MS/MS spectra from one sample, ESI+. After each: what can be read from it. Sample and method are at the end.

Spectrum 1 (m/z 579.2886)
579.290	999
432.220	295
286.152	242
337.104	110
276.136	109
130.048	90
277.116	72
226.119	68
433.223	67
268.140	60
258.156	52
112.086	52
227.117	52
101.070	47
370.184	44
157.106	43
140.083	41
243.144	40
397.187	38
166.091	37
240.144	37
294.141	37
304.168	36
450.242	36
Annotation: Neutral losses: C5H7NO3 to 450.242. Small ions: 101.070 C4H9N2O+. tR 2.4 min.

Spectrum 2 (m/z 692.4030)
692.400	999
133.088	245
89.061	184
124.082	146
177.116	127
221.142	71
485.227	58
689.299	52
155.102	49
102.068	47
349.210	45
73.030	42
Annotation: Small ions: 89.061 C4H9O2+, 73.030 C3H5O2+. Commonly read as 89.061 (polyethylene glycol unit), though other structures fit. tR 4.2 min.

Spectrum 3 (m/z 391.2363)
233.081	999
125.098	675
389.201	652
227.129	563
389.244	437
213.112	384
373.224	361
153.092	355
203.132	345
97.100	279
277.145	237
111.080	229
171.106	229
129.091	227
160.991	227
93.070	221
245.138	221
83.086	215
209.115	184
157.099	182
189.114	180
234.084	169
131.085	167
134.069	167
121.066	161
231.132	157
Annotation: Tentative composition C19H35O8+. A better scan would help confirm this. tR 4.4 min.
Peak assignments: 373.224 C19H33O7+ (loss of H2O); 277.145 C16H21O4+; 245.138 C12H21O5+; 227.129 C12H19O4+; 213.112 C11H17O4+; 189.114 C9H17O4+; 153.092 C9H13O2+; 131.085 C10H11+; 129.091 C7H13O2+; 125.098 C8H13O+; 121.066 C8H9O+; 111.080 C7H11O+; 97.100 C7H13+; 93.070 C7H9+; 83.086 C6H11+

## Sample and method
Organism or sample type: Homo sapiens
Mass spectrometer: maXis
Method: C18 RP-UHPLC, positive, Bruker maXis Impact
Clinical group: pregnant
Material: rectal swab
Treatment: after probiotic supplement
Study: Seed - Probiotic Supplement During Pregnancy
